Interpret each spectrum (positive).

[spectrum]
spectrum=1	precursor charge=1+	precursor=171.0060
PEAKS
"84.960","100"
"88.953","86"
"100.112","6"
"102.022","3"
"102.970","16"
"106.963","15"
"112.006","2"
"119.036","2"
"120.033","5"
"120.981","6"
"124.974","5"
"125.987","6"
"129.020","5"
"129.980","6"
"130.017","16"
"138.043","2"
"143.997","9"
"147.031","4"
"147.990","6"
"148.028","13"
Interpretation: Likely inorganic or metal-containing ion. Estimated probability 0.80. Eluted at 0.6 min.

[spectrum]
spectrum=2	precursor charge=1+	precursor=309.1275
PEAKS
"59.061","10" C2H7N2+
"87.026","4"
"91.054","8" C7H7+ benzyl/tropylium
"100.040","16" C4H6NO2+
"102.037","3"
"104.053","5" C4H10NS+
"128.053","76" C6H10NS+
"129.056","4"
"130.049","3"
"136.076","16" C8H10NO+ from *NC(=O)Cc1ccccc1
"137.080","2"
"146.064","10" C6H12NOS+
"174.059","100" C7H12NO2S+ from *CC1NC(C(=O)O)C(C)(C)S1
"175.062","8"
"176.055","3"
"177.103","12" C10H13N2O+
"178.106","3"
"263.122","19" C14H19N2OS+
"264.124","2"
"309.127","56" C15H21N2O3S+ precursor
Interpretation: Likely benzylpenilloic acid, CC1(C)SC(CNC(=O)Cc2ccccc2)NC1C(=O)O (C15H20N2O3S, [M+H]+). Estimated probability 0.77. Eluted at 3.7 min.
Possible structures for C15H20N2O3S [M+H]+ (probability): benzylpenilloic acid, CC1(C)SC(CNC(=O)Cc2ccccc2)NC1C(=O)O 0.77; none of these 0.23

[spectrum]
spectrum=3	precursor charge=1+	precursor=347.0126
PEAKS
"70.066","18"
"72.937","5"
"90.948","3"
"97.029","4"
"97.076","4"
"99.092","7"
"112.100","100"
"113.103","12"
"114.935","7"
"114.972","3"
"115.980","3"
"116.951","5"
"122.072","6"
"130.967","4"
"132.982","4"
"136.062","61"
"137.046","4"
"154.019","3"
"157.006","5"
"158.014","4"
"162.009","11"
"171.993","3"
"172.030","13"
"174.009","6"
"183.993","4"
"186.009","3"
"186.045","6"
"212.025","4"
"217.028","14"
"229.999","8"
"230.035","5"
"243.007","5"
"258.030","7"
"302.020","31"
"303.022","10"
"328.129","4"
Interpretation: Small ions: 136.062 C5H6N5+, 122.072 C6H8N3+, 99.092 C5H11N2+, 70.066 C4H8N+. Eluted at 0.9 min.

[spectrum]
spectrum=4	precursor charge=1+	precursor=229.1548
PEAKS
"56.050","13" C3H6N+
"67.055","6" C5H7+
"69.070","8" C5H9+
"83.086","2"
"85.065","2"
"91.055","4"
"93.070","4"
"95.086","6" C7H11+
"101.060","3"
"107.086","2"
"109.065","5" C7H9O+
"109.101","25" C8H13+
"111.081","5" C7H11O+
"111.117","2"
"119.086","9" C9H11+
"123.081","3"
"123.117","3"
"125.097","3"
"135.081","3"
"136.113","4"
"137.097","11" C9H13O+
"153.092","2"
"154.123","90" C9H16NO+
"155.126","9"
"180.103","2"
"186.149","100" C10H20NO2+
"187.153","13"
"193.124","2"
Interpretation: C11H21N2O3+; most likely C11H20N2O3 as [M+H]+. No structure assigned. Estimated probability 0.70. Eluted at 4.0 min.
Possible structures for C11H20N2O3 [M+H]+ (probability): Desthiobiotin methyl ester, COC(=O)CCCCCC1NC(=O)NC1C 0.30; none of these 0.70

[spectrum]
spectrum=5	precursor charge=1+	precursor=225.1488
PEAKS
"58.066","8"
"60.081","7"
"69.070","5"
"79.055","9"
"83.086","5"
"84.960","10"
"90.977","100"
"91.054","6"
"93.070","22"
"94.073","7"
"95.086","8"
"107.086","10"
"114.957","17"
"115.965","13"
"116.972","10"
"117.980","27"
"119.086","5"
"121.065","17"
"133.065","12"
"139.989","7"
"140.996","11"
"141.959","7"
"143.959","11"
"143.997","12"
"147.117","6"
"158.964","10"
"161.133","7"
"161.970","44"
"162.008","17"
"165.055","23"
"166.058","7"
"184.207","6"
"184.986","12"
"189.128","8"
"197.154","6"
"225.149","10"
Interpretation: Ion formula probably C13H21O3+. Some main peaks are unassigned, so the spectrum may be mixed. Eluted at 5.1 min.

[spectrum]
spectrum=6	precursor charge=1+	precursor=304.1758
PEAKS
"69.034","3"
"90.977","30"
"113.060","100" C6H9O2+
"114.063","8"
Interpretation: Tentatively C=C(C)C(=O)OCCOCCOCCOC(=O)C(=C)C (C14H22O6, [M+NH4]+). Estimated probability 0.50. Eluted at 5.4 min.
Possible structures for C14H22O6 [M+NH4]+ (probability): C=C(C)C(=O)OCCOCCOCCOC(=O)C(=C)C 0.50; C=C(C)C(=O)OC(C)OC(C)OC(C)OC(=O)C(=C)C 0.03; none of these 0.47

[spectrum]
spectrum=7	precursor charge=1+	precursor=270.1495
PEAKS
"50.949","5"
"54.059","6"
"58.066","5" C3H8N+
"79.054","7" C6H7+
"93.070","13" C7H9+
"103.054","16" C8H7+
"107.049","19" C7H7O+
"109.065","9" C7H9O+
"111.941","6"
"116.071","11" C5H10NO2+
"122.097","38" C8H12N+
"131.050","30" C9H7O+
"133.101","11" C10H13+
"143.960","6"
"151.112","9" C10H15O+
"156.012","20"
"197.079","8"
"204.949","7"
"209.118","7"
"243.888","6"
"264.053","7"
"265.821","7"
"270.149","100" C17H20NO2+ precursor
Interpretation: C17H20NO2+; most likely C17H19NO2 as [M+H]+. No structure assigned. Estimated probability 0.81. Eluted at 3.6 min.

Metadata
Source: Rattus norvegicus
Mass spectrometer: Q Exactive
Sex: female
Title: Nicotine Feeding Response Metabolomics
Keywords: nicotine, untargetted metabolomics
Accession: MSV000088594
